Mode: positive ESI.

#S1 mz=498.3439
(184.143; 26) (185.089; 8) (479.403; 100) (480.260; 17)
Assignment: Ion formula probably C24H51NO7P+. The selected precursor is its M+2 isotope peak. Observed at 7.4 min.

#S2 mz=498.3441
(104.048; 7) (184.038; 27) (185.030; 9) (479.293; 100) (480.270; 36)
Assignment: Ion formula probably C24H51NO7P+. The selected precursor is its M+2 isotope peak. Observed at 7.5 min.

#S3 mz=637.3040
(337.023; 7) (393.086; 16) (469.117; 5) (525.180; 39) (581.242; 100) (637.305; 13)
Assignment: Candidate ion formulas, none certain: C29H49O15+, score 0.88. If right, neutral C29H48O15, [M+H]+. If C29H49O15+: fragment formulas: 581.242 C25H41O15+, 525.180 C21H33O15+, 469.117 C17H25O15+, 393.086 C11H21O15+, 337.023 C7H13O15+. Mass differences fit C4H8 to 581.242. Observed at 7.9 min.

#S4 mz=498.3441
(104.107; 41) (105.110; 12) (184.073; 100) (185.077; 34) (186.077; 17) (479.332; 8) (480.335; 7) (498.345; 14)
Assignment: Ion formula probably C24H51NO7P+. The selected precursor is its M+2 isotope peak. Observed at 7.5 min.

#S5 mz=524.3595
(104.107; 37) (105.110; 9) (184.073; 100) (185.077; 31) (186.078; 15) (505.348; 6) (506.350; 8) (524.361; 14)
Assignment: Ion formula probably C26H53NO7P+. The selected precursor is its M+2 isotope peak. Observed at 7.7 min.

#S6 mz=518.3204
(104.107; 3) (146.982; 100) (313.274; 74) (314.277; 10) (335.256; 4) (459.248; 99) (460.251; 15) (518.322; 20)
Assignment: Tentatively the lipid LPC 16:0 (C24H50NO7P, [M+Na]+). Observed at 7.1 min.
Peak assignments: 518.322 precursor | 459.248 C21H41NaO7P+ (loss of C3H9N) | 313.274 C19H37O3+ | 146.982 C2H5NaO4P+

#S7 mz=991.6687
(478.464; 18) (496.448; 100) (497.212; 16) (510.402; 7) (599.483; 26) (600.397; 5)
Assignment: Composition C48H101N2O14P2+; not identified further. A better scan would help confirm this. Observed at 7.4 min.

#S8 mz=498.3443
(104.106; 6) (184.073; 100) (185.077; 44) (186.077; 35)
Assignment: Ion formula probably C24H51NO7P+. The selected precursor is its M+2 isotope peak. Observed at 7.2 min.

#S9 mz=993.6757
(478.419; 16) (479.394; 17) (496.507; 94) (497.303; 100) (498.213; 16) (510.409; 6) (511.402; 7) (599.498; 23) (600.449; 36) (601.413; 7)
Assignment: Ion formula probably C48H101N2O14P2+. The selected precursor is its M+2 isotope peak. Observed at 7.5 min.

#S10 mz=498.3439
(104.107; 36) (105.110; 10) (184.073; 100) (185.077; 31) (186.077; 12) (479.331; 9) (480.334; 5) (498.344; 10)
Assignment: Ion formula probably C24H51NO7P+. The selected precursor is its M+2 isotope peak. Observed at 7.4 min.

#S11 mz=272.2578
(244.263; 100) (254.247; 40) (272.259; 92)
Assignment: Ion C16H34NO2+, likely [M+H]+ of C16H33NO2; structure open. Observed at 7.3 min.
Peak assignments: 272.259 precursor | 254.247 C16H32NO+ (loss of H2O) | 244.263 C15H34NO+ (loss of CO)

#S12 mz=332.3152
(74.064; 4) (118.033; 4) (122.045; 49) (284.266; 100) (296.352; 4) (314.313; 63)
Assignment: Ion formula probably C19H42NO3+. A better scan would help confirm this. Observed at 7.6 min.

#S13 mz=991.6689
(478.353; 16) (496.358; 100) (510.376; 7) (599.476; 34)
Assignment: Composition C48H101N2O14P2+; not identified further. A better scan would help confirm this. Observed at 7.5 min.
Peak assignments: 599.476 C30H68N2O7P+ | 510.376 C29H52NO6+ | 496.358 C35H46NO+ | 478.353 C28H48NO5+

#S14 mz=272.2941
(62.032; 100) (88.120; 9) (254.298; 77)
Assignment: Ion formula probably C17H38NO+. A better scan would help confirm this. Observed at 7.6 min.

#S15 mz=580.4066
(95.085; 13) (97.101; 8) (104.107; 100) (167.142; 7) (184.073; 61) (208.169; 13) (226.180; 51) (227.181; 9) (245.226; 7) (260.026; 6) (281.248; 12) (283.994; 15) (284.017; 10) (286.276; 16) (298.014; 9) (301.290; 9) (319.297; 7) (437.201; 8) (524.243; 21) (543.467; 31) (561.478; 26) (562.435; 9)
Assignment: Ion formula probably C28H59N3O7P+. A better scan would help confirm this. Observed at 7.7 min.
Peak assignments: 301.290 C22H37+ | 281.248 C18H33O2+ | 245.226 C18H29+ | 226.180 C13H24NO2+ | 208.169 C13H22NO+ | 184.073 C5H15NO4P+ | 167.142 C11H19O+ | 104.107 C5H14NO+ | 97.101 C7H13+ | 95.085 C7H11+

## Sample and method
Source: Homo sapiens
Study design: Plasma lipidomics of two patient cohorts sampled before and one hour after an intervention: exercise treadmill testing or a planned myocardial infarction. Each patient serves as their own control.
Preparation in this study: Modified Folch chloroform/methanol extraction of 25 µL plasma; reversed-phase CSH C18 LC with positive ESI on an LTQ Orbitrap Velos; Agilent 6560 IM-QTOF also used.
Material: plasma
Method: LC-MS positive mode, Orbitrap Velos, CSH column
Extract: modified Folch chloroform/methanol
Project: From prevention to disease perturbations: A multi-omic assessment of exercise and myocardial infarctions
